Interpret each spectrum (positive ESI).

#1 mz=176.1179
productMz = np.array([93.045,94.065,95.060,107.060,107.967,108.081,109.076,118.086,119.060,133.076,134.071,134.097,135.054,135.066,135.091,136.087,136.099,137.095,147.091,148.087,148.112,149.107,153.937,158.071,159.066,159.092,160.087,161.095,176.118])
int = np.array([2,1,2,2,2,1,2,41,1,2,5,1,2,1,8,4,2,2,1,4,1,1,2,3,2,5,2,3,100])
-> Best ion formula, uncertain: C10H14N3+. RT = 12.8 min

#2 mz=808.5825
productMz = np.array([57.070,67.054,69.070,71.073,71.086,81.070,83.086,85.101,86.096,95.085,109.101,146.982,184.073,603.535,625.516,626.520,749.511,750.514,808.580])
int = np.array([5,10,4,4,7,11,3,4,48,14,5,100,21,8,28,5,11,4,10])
label = ["C4H9+","C5H7+","","","C5H11+","C6H9+","","","C5H12N+","C7H11+","C8H13+","C2H5NaO4P+","","C39H71O4+","","","C41H75NaO8P+ loss of C3H9N","","precursor"]
-> Best ion formula, uncertain: C44H84NNaO8P+. Estimated probability 0.77. RT = 12.9 min

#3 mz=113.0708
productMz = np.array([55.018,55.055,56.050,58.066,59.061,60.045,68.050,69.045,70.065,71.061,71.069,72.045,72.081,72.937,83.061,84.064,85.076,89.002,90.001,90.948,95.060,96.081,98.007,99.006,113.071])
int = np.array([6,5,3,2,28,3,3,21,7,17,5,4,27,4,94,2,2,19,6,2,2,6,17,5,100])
label = ["C3H3O+ loss of C2H6N2","C4H7+ loss of CH2N2O","","","C2H7N2+ loss of C3H2O","","","C3H5N2+ loss of C2H4O","C4H8N+ loss of HNCO","C3H7N2+ loss of C2H2O","","","","","C4H7N2+ loss of CH2O","","","","","","","","","","precursor"]
-> C5H9N2O+; most likely C5H8N2O as [M+H]+. No structure assigned. Estimated probability 0.82. RT = 12.8 min

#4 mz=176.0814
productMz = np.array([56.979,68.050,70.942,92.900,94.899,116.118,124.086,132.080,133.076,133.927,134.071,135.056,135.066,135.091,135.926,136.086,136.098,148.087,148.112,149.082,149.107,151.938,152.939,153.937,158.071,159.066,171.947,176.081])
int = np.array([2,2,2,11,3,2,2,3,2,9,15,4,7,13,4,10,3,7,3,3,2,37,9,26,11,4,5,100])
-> Best ion formula, uncertain: C9H10N3O+. RT = 12.8 min

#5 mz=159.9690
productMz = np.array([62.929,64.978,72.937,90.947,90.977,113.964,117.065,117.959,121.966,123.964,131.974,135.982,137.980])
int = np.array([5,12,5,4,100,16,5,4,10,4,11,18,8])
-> Likely inorganic or metal-containing ion. Estimated probability 0.80. RT = 12.8 min

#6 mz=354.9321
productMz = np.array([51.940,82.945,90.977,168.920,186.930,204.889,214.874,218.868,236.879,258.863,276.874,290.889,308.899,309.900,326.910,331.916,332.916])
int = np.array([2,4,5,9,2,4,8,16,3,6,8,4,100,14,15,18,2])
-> Likely inorganic or metal-containing ion. Estimated probability 0.80. RT = 12.8 min

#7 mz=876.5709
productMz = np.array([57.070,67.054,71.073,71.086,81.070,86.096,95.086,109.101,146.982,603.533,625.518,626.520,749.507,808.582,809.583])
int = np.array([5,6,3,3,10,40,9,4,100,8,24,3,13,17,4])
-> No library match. No formula scored well. RT = 12.8 min

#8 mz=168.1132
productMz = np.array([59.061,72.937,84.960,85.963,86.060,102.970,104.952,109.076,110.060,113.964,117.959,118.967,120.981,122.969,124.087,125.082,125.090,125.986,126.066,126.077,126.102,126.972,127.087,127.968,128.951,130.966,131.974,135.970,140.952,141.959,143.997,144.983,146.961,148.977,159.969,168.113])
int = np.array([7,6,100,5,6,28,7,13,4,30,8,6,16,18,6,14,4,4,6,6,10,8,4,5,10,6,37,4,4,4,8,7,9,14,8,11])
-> Composition C8H14N3O+; not identified further. Another ion of the same compound would help confirm this. Much of the strong signal is not assigned to this ion. RT = 12.9 min

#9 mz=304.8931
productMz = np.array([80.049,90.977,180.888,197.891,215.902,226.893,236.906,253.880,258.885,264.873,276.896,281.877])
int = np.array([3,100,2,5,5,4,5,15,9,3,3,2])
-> Likely inorganic or metal-containing ion. Estimated probability 0.80. RT = 12.8 min

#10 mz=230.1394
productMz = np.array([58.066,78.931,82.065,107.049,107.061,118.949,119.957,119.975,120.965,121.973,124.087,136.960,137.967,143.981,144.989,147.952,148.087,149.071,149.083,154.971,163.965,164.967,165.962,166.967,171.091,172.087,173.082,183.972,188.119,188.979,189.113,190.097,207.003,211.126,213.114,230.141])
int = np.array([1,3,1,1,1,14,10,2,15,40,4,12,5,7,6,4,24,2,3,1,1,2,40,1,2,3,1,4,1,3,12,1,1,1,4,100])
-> Best ion formula, uncertain: C12H16N5+. A better scan would help confirm this. RT = 12.8 min

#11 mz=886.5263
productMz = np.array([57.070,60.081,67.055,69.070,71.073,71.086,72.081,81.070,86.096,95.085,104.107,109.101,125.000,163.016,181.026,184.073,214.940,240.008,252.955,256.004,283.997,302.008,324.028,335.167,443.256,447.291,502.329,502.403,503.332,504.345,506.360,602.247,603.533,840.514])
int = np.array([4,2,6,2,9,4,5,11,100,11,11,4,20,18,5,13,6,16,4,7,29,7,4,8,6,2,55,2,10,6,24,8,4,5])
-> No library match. No formula scored well. RT = 12.8 min

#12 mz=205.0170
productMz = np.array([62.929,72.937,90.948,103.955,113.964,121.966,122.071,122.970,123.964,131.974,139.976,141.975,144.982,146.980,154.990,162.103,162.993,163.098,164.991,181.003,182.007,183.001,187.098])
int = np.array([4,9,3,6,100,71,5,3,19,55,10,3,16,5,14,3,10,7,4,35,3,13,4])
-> Reads as iron adduct ion (FeC7H9N4+). Estimated probability 0.63. RT = 12.8 min

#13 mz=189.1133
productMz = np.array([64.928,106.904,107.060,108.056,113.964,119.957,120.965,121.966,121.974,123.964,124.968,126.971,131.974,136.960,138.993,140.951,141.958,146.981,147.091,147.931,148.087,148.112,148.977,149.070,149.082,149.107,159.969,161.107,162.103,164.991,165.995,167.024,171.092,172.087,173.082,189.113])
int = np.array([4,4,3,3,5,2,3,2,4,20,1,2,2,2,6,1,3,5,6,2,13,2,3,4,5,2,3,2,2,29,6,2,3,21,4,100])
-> Composition C10H13N4+; not identified further. A better scan would help confirm this. RT = 12.8 min

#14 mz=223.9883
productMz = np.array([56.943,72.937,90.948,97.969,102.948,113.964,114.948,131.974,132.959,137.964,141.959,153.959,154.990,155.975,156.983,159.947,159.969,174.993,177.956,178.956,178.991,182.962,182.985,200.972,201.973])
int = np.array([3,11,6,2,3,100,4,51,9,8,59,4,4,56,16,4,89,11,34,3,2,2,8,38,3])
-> Likely inorganic or metal-containing ion. Estimated probability 0.80. RT = 12.8 min

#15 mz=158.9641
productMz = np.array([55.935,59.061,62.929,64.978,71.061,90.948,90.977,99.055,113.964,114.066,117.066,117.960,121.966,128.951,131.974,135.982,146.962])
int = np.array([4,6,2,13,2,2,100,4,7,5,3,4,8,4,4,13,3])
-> Likely inorganic or metal-containing ion. Estimated probability 0.80. RT = 12.8 min

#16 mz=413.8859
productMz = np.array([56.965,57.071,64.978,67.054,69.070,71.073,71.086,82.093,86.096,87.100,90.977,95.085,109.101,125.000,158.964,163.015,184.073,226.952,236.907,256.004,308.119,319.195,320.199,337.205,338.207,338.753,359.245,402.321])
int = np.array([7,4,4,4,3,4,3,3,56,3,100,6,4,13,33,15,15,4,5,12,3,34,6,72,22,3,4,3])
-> Likely inorganic or metal-containing ion. A better scan would help confirm this. Estimated probability 0.72. RT = 12.8 min

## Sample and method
Organism or sample type: Homo sapiens
MS platform: Q Exactive
Extract: 80% ethanol
Method: Kinetex 1.7 um C18
Dose: dilution factor 125
Material: serum (NIST SRM 1950)
Data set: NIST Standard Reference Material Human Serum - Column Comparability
Tags: GNPS, NIST, Serum, Chromatography
